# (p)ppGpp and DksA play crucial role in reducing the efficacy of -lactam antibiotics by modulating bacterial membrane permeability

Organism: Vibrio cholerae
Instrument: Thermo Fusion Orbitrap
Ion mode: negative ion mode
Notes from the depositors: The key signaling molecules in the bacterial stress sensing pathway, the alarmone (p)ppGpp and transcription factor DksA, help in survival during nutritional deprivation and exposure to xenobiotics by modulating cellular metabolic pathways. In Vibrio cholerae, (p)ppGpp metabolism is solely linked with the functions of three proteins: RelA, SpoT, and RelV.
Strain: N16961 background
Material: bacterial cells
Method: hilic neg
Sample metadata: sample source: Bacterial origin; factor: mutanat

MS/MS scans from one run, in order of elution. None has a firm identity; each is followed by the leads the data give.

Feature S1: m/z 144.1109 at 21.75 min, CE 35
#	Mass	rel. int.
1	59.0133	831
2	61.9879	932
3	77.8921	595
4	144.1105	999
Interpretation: Best ion formula, uncertain: C8H15O2-. The selected precursor is its M+1 isotope peak.

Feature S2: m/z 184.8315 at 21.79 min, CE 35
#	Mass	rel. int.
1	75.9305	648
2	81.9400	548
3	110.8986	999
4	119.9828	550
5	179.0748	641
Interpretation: Reads as inorganic or metal-containing ion.

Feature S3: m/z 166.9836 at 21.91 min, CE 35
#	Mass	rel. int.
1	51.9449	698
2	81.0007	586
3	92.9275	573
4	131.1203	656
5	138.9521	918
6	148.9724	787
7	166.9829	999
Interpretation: Reads as inorganic or metal-containing ion.

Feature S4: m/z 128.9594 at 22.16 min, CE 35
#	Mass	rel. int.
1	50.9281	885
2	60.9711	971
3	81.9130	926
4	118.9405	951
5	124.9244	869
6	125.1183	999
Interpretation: Reads as inorganic or metal-containing ion.

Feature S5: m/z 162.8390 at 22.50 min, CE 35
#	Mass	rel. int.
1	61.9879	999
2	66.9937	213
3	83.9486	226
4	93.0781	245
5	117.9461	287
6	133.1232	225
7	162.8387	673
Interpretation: Reads as inorganic or metal-containing ion. A better scan would help confirm this.

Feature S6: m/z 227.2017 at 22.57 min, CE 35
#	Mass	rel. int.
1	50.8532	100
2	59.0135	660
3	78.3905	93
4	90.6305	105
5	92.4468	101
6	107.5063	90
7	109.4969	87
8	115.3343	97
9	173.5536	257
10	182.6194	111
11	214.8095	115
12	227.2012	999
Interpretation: Ion formula C14H27O2-; adduct and structure open. A better scan would help confirm this.

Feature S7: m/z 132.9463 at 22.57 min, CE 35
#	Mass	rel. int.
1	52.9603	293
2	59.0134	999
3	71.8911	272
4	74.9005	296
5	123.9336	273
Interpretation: Reads as inorganic or metal-containing ion.

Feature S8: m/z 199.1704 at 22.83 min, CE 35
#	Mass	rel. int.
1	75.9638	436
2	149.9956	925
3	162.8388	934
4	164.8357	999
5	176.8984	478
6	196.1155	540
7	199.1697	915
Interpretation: Best ion formula, uncertain: C12H23O2-. Some main peaks are unassigned, so the spectrum may be mixed.

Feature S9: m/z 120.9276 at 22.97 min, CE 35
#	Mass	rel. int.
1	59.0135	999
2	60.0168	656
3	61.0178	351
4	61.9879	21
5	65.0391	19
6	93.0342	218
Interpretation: No confident match or formula. The spectrum may be mixed.
